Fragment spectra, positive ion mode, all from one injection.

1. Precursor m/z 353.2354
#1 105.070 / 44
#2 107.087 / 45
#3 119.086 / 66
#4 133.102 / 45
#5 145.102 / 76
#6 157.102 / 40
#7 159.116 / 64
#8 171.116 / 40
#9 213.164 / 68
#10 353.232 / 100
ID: Fragments with one fitting formula: 145.102 C11H13+, 133.102 C10H13+, 119.086 C9H11+, 105.070 C8H9+. Retention time: 4.8 min.

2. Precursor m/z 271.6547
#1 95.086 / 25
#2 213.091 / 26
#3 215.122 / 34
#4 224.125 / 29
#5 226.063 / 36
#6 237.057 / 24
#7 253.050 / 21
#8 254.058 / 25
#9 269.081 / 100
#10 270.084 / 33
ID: Not annotated. Retention time: 5.1 min.

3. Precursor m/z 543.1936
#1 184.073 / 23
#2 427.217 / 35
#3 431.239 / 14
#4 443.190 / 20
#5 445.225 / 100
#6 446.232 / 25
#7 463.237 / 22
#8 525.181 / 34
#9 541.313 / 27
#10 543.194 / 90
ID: Losses from the precursor: H2O to 525.181, SO3 to 463.237. Retention time: 4.8 min.

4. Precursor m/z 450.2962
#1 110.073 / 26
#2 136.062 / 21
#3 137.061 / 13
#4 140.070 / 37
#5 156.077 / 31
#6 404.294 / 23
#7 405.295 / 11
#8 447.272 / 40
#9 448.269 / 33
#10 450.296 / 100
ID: Likely formula C24H39N3O5 ([M+H]+, ion C24H40N3O5+). Class: Carboxylic acids and derivatives. A better scan would help confirm this. Retention time: 4.6 min.
Peaks: 450.296: C24H40N3O5+ (precursor); 156.077: C6H10N3O2+; 140.070: C7H10NO2+; 136.062: C4H10NO4+

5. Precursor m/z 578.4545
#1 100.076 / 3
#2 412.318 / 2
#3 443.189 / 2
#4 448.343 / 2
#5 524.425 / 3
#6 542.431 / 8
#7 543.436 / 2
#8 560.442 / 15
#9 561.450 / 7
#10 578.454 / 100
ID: [M+H]+ of C33H59N3O5; a weak lead is N-acetyl-spermidine-CA, CC(=O)NCCCCNCCCNC(=O)CCC(C)C1CCC2C3C(O)CC4CC(O)CCC4(C)C3CC(O)C12C or something close to it. Class: Steroids and steroid derivatives. Retention time: 4.7 min.
Possible structures for C33H59N3O5 [M+H]+ (probability): CC(=O)NCCCCNCCCNC(=O)CCC(C)C1CCC2C3C(O)C(O)C4CC(O)CCC4(C)C3CCC12C 0.25; N-acetyl-spermidine-CA, CC(=O)NCCCCNCCCNC(=O)CCC(C)C1CCC2C3C(O)CC4CC(O)CCC4(C)C3CC(O)C12C 0.17; CC(=O)NCCCNCCCCNC(=O)CCC(C)C1CCC2C3C(O)CC4CC(O)CCC4(C)C3CC(O)C12C (in silico) 0.11; not listed 0.47
Peaks: 578.454: C33H60N3O5+ (precursor); 561.450: C33H59N3O4+•; 560.442: C33H58N3O4+; 542.431: C33H56N3O3+; 448.343: C27H46NO4+; 412.318: C22H42N3O4+; 100.076: C5H10NO+

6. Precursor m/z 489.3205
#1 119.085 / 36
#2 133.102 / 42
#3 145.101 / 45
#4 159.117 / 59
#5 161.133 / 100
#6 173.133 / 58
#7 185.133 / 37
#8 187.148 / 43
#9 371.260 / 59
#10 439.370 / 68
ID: Likely formula C29H44O6 ([M+H]+, ion C29H45O6+). Retention time: 4.8 min.
Possible structures for C29H44O6 [M+H]+ (probability): CC1(C)CCC2(C(=O)O)CCC3=C(CCC4C3(C)CCC3C4(C)CC(O)C(O)C3(C)C(=O)O)C2C1 0.28; not listed 0.72
Peaks: 371.260: C24H35O3+; 187.148: C14H19+; 185.133: C14H17+; 173.133: C13H17+; 161.133: C12H17+; 159.117: C12H15+; 145.101: C11H13+; 133.102: C10H13+; 119.085: C9H11+

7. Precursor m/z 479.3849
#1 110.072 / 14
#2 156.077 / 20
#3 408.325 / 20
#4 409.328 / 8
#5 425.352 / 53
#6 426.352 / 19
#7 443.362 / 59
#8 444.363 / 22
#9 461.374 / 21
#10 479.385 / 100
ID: [M+H]+ of C28H50N2O4; probably Putrescine-CA, CC(CCC(=O)NCCCCN)C1CCC2C3C(O)CC4CC(O)CCC4(C)C3CC(O)C12C or a near isomer. Class: Steroids and steroid derivatives. A better scan would help confirm this. Retention time: 4.7 min.
Possible structures for C28H50N2O4 [M+H]+ (probability): Putrescine-CA, CC(CCC(=O)NCCCCN)C1CCC2C3C(O)CC4CC(O)CCC4(C)C3CC(O)C12C 0.40; not listed 0.60
Peaks: 479.385: C28H51N2O4+ (precursor); 461.374: C28H49N2O3+; 443.362: C28H47N2O2+; 425.352: C28H45N2O+

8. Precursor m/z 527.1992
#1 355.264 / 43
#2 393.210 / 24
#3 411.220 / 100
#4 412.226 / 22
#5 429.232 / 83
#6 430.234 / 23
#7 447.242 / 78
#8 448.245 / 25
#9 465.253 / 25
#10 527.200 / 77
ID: Losses from the precursor: SO3 to 447.242. Retention time: 4.9 min.

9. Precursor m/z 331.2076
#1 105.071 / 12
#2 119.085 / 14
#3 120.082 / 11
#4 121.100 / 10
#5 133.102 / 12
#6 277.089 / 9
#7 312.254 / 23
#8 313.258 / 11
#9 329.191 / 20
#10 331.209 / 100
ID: Fragments with one fitting formula: 133.102 C10H13+, 105.071 C8H9+. Retention time: 4.2 min.

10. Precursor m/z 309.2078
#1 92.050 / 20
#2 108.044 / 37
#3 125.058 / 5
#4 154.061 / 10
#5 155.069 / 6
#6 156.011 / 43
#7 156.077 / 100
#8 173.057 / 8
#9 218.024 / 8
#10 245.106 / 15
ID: Fragments with one fitting formula: 92.050 C6H6N+. Retention time: 4.2 min.

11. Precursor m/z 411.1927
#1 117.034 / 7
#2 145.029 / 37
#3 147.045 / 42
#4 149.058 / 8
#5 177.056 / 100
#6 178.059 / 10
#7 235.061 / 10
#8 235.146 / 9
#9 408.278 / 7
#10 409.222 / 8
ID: Likely COc1cc(C=CC(=O)NCCCCNC(=O)C=Cc2ccc(O)cc2)ccc1O (C23H26N2O5, [M+H]+). Class: Cinnamic acids and derivatives. Retention time: 4.3 min.
Possible structures for C23H26N2O5 [M+H]+ (probability): COc1cc(C=CC(=O)NCCCCNC(=O)C=Cc2ccc(O)cc2)ccc1O 0.77; not listed 0.23
Peaks: 235.061: C12H11O5+; 177.056: C10H9O3+ feruloyl acylium; 147.045: C9H7O2+ coumaroyl acylium; 145.029: C9H5O2+; 117.034: C8H5O+

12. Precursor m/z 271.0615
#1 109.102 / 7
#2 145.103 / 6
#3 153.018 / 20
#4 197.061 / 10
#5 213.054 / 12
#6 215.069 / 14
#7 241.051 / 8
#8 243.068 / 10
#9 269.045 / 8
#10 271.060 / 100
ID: Ion formula C15H11O5+; adduct and structure open. A better scan would help confirm this. Retention time: 4.7 min.

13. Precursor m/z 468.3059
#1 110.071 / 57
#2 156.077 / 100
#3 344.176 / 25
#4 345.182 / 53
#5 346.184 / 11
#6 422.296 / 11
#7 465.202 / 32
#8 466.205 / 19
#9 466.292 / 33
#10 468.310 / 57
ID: Best ion formula, uncertain: C24H42N3O6+. A better scan would help confirm this. Retention time: 4.2 min.

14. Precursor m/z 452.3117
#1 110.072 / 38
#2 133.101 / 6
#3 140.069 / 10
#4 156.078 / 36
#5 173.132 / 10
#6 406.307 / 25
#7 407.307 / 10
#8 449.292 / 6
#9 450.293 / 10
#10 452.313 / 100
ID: Best ion formula, uncertain: C24H42N3O5+. Retention time: 4.6 min.
Possible structures for C24H41N3O5 [M+H]+ (probability): O=C(O)CCCCCCCCCCCCCCCCC(=O)NC(Cc1cnc[nH]1)C(=O)O (in silico) 0.11; not listed 0.89
Peaks: 452.313: C24H42N3O5+ (precursor); 406.307: C23H40N3O3+; 173.132: C13H17+; 133.101: C10H13+; 110.072: C5H8N3+

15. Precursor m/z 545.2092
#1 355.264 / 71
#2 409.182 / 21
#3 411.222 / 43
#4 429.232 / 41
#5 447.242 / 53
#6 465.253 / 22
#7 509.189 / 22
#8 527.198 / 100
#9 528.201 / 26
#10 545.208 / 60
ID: Losses from the precursor: H2O to 527.198, 2 H2O to 509.189, SO3 to 465.253. Retention time: 4.8 min.

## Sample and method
Organism or sample type: Mus musculus
Acquired on: maXis
Preparation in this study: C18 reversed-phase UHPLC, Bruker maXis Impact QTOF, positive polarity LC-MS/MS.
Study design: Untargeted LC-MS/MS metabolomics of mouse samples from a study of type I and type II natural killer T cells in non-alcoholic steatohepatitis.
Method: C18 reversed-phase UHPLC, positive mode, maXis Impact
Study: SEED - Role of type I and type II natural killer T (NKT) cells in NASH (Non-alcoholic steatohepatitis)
